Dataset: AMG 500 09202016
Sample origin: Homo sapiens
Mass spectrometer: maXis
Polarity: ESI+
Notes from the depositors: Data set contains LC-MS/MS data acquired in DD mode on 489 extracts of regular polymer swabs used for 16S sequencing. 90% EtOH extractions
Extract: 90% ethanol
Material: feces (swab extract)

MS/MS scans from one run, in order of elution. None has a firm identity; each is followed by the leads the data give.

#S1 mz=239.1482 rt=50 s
++++ (> 50 %):
89.0582 [C4H9O2+],133.0844 [C6H13O3+]
+++ (15–50 %):
239.1510,177.1133,216.0591
++ (4–15 %):
145.0289,163.0781,124.9935,195.1118,219.9315
[M+H]+ of C10H22O6; best candidate, uncertain: pentaethylene glycol, OCCOCCOCCOCCOCCO. Estimated probability 0.68.
Ranked candidates for C10H22O6 [M+H]+: pentaethylene glycol, OCCOCCOCCOCCOCCO, p=0.68; something else, p=0.32

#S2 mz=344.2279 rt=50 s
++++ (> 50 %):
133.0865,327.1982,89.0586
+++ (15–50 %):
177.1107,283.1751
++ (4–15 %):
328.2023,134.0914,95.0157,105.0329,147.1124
Tentative composition C14H34NO8+.

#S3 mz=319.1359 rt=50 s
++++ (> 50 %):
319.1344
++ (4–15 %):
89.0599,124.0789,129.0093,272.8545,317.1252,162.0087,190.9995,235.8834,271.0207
By mass alone: 89.0599 C4H9O2+. Commonly read as 89.0599 (polyethylene glycol unit), though other structures fit. No confident formula. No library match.

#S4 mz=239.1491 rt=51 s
++++ (> 50 %):
89.0598 [C4H9O2+],133.0857 [C6H13O3+]
+++ (15–50 %):
151.0958 [C6H15O4+ (C4H8O2 lost)],197.9133,196.1211,132.9012,214.9221,234.0601,104.9619,219.8762
[M+H]+ of C10H22O6; best candidate, uncertain: pentaethylene glycol, OCCOCCOCCOCCOCCO. Estimated probability 0.52.
Ranked candidates for C10H22O6 [M+H]+: pentaethylene glycol, OCCOCCOCCOCCOCCO, p=0.52; something else, p=0.48

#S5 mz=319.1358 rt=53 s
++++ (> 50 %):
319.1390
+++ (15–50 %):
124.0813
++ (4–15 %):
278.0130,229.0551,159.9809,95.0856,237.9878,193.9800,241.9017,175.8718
By mass alone: 95.0856 C7H11+. No confident formula. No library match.

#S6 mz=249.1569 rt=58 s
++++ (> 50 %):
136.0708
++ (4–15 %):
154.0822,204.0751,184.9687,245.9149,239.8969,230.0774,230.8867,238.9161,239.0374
Tentative composition C12H22N2NaO2+. Another ion of the same compound would help confirm this. Much of the strong signal is not assigned to this ion.

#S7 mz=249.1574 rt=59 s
++++ (> 50 %):
136.0719 [C6H11NNaO+]
+++ (15–50 %):
154.0803
++ (4–15 %):
93.0693 [C7H9+],202.9672,167.9181,168.9272,201.1292,109.0973,166.9116,193.0373
Tentative composition C12H22N2NaO2+. This scan alone may not settle the call. Estimated probability 0.88.

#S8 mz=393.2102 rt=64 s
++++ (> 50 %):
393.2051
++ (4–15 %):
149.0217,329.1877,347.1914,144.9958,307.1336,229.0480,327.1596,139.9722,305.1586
Tentative composition C16H34NaO9+. Another ion of the same compound would help confirm this.

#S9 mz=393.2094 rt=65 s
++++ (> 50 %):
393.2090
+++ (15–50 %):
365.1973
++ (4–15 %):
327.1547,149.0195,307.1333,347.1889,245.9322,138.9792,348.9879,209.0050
Tentative composition C16H34NaO9+. Another ion of the same compound would help confirm this.

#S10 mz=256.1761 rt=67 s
++++ (> 50 %):
239.1477 [C10H23O6+ (NH3 lost)]
+++ (15–50 %):
89.0581 [C4H9O2+]
++ (4–15 %):
195.1239,133.0852 [C6H13O3+],87.0412,203.9373,97.1001 [C7H13+],151.0960 [C6H15O4+],204.9485,213.9283
Tentative composition C10H26NO6+. Another ion of the same compound would help confirm this. Estimated probability 0.67.

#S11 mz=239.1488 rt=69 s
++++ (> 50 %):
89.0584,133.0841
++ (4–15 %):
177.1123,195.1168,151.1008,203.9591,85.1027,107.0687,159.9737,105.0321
By mass alone: 107.0687 C4H11O3+, 89.0584 C4H9O2+. Commonly read as 89.0584 (polyethylene glycol unit), though other structures fit. Candidate ion formulas, none certain: C10H23O6+ (score 0.43, explains 38%). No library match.

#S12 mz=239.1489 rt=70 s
++++ (> 50 %):
89.0581 [C4H9O2+],133.0855 [C6H13O3+]
+++ (15–50 %):
177.1153
++ (4–15 %):
173.9886,177.0033,132.9579,83.0822,206.9416,211.9387,107.0678
Tentatively pentaethylene glycol, OCCOCCOCCOCCOCCO or a related isomer (C10H22O6, [M+H]+). This scan alone may not settle the call. Estimated probability 0.60.
Ranked candidates for C10H22O6 [M+H]+: pentaethylene glycol, OCCOCCOCCOCCOCCO, p=0.39; something else, p=0.61

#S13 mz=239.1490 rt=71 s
++++ (> 50 %):
89.0590 [C4H9O2+],133.0859 [C6H13O3+]
+++ (15–50 %):
239.1476 [C10H23O6+ precursor]
++ (4–15 %):
195.1126,201.2207,178.0119,146.9725,196.9212,88.8954,127.9365
[M+H]+ of C10H22O6; best candidate, uncertain: pentaethylene glycol, OCCOCCOCCOCCOCCO. Estimated probability 0.52.
Ranked candidates for C10H22O6 [M+H]+: pentaethylene glycol, OCCOCCOCCOCCOCCO, p=0.52; something else, p=0.48

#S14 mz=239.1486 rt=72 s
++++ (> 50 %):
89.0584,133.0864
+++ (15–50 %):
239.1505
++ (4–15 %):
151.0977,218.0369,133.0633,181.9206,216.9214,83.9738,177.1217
[M+H]+ of C10H22O6; best candidate, uncertain: pentaethylene glycol, OCCOCCOCCOCCOCCO.

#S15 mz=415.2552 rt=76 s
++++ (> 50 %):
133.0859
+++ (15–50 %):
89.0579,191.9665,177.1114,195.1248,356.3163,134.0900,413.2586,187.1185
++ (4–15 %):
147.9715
Likely Nonaethylene glycol, OCCOCCOCCOCCOCCOCCOCCOCCOCCO (C18H38O10, [M+H]+). Much of the strong signal is not assigned to this ion.

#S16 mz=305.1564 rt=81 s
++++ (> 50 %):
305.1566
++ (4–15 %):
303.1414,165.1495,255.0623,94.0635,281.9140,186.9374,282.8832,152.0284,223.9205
Tentative composition C12H26NaO7+. Another ion of the same compound would help confirm this.

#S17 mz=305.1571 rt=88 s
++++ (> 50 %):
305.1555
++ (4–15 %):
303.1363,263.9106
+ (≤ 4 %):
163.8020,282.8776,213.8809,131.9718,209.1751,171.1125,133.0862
Tentative composition C12H26NaO7+. Another ion of the same compound would help confirm this.

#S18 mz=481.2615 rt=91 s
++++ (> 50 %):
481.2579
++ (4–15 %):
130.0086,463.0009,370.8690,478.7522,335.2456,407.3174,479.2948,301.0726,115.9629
Ion formula C20H42NaO11+; adduct and structure open. Another ion of the same compound would help confirm this.

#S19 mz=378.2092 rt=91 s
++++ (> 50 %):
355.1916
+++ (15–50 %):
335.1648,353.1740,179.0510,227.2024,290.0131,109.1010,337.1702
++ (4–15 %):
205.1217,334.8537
By mass alone: 109.1010 C8H13+. No confident formula. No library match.

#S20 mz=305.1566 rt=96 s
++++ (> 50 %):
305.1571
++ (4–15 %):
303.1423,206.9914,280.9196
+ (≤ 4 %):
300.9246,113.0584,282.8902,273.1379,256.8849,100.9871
Tentative composition C12H26NaO7+. Another ion of the same compound would help confirm this.

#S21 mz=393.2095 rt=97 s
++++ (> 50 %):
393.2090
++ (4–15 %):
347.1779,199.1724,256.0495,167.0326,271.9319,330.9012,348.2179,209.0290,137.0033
Tentative composition C16H34NaO9+. Another ion of the same compound would help confirm this.

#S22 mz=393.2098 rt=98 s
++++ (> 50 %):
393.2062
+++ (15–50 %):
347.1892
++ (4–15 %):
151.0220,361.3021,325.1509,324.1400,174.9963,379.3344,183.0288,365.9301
Tentative composition C16H34NaO9+. Another ion of the same compound would help confirm this.

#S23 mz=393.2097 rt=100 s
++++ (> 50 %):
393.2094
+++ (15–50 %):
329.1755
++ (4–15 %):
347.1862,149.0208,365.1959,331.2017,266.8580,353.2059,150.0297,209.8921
Ion formula C16H34NaO9+; adduct and structure open. Another ion of the same compound would help confirm this.

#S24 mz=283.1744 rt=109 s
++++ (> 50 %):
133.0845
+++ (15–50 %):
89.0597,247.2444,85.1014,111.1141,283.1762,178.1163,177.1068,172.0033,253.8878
[M+H]+ of C12H26O7; best candidate, uncertain: Hexaethylene glycol, OCCOCCOCCOCCOCCOCCO. Much of the strong signal is not assigned to this ion.

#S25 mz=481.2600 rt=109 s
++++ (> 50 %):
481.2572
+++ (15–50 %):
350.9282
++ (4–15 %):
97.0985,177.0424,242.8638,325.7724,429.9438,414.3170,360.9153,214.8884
Ion formula C20H42NaO11+; adduct and structure open. Another ion of the same compound would help confirm this. Much of the strong signal is not assigned to this ion.

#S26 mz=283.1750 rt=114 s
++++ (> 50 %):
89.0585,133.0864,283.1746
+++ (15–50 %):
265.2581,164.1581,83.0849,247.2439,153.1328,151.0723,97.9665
[M+H]+ of C12H26O7; best candidate, uncertain: Hexaethylene glycol, OCCOCCOCCOCCOCCOCCO.

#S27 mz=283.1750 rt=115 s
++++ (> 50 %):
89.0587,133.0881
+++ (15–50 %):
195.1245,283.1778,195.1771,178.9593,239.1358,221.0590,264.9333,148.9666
[M+H]+ of C12H26O7; best candidate, uncertain: Hexaethylene glycol, OCCOCCOCCOCCOCCOCCO. Much of the strong signal is not assigned to this ion.

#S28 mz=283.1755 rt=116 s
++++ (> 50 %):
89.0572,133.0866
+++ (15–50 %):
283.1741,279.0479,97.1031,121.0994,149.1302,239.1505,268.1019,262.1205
Tentative composition C12H27O7+. Much of the strong signal is not assigned to this ion.

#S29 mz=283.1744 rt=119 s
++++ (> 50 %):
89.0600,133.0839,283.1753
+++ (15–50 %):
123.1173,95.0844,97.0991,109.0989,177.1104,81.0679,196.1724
[M+H]+ of C12H26O7; best candidate, uncertain: Hexaethylene glycol, OCCOCCOCCOCCOCCOCCO.

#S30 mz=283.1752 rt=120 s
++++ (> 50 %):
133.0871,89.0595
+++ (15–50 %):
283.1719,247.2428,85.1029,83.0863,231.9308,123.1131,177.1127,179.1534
Tentative composition C12H27O7+. Much of the strong signal is not assigned to this ion.
